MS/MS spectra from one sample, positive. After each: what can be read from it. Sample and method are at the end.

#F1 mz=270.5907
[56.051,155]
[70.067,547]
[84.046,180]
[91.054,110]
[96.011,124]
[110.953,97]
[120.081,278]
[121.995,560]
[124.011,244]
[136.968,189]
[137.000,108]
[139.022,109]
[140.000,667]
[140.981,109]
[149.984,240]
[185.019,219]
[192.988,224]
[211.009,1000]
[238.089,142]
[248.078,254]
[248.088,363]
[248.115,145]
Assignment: Fragments with one fitting formula: 56.051 C3H6N+. tR 583 s.

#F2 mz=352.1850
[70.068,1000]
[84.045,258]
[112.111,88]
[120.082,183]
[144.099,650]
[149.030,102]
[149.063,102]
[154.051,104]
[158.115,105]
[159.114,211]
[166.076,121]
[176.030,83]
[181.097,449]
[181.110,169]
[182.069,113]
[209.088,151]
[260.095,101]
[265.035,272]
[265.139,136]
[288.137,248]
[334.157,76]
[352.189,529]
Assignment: Tentative composition C17H26N3O5+. A better scan would help confirm this. tR 586 s.

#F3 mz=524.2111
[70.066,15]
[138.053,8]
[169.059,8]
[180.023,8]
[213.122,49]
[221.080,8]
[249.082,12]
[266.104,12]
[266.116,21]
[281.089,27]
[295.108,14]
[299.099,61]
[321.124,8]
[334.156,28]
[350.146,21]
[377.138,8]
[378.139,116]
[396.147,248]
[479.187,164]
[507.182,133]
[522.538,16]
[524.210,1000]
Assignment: Tentatively NC(=O)CCC(NC(=O)C1CCCN1C(=O)C(Cc1ccccc1)NC(=O)C1CCC(=O)N1)C(=O)O or a related isomer (C24H31N5O7, [M+Na]+). Likely class: Polypeptides. Another ion of the same compound would help confirm this. tR 582 s.
Fragment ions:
  213.122: C8H18N2NaO3+
  507.182: C24H28N4NaO7+
  524.210: precursor

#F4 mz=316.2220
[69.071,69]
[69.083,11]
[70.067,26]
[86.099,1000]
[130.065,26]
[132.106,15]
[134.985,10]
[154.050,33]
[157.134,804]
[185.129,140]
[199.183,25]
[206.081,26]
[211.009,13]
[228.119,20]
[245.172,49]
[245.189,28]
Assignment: Likely formula C15H29N3O4 ([M+H]+, ion C15H30N3O4+). Some main peaks are unassigned, so the spectrum may be mixed. tR 580 s.

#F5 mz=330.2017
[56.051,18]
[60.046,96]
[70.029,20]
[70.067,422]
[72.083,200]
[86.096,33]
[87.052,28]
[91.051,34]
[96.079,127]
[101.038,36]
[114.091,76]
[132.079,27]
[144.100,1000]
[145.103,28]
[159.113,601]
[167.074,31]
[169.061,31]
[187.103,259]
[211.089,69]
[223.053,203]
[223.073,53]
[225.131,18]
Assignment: Tentative composition C15H28N3O5+. A better scan would help confirm this. Some main peaks are unassigned, so the spectrum may be mixed. tR 585 s.

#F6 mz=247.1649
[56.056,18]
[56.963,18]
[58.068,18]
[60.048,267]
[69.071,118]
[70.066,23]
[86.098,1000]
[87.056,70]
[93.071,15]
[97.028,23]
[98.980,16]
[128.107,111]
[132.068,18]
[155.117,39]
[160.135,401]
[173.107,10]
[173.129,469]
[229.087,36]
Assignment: Fragments with one fitting formula: 87.056 C3H7N2O+, 69.071 C5H9+. tR 581 s.

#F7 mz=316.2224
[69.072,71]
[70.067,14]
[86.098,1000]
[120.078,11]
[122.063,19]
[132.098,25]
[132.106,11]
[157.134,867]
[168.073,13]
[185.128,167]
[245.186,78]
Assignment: Likely formula C15H29N3O4 ([M+H]+, ion C15H30N3O4+). A better scan would help confirm this. tR 579 s.
Fragment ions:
  157.134: C8H17N2O+
  185.128: C9H17N2O2+
  245.186: C12H25N2O3+

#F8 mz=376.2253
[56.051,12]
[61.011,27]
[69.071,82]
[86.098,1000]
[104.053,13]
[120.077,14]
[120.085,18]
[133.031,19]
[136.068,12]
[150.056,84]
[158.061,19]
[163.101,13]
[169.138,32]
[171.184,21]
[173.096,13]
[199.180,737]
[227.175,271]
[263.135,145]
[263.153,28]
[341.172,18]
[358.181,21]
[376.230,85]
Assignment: The ion is C17H34N3O4S+. tR 580 s.
Fragment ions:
  150.056: C8H8NO2+
  199.180: C11H23N2O+
  227.175: C12H23N2O2+
  263.135: C15H21NOS+•
  376.230: precursor

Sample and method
Source given for the study: vinegar
Acquired on: Agilent 5977B,  TripleTOF5600
Material: commercial vinegar
Data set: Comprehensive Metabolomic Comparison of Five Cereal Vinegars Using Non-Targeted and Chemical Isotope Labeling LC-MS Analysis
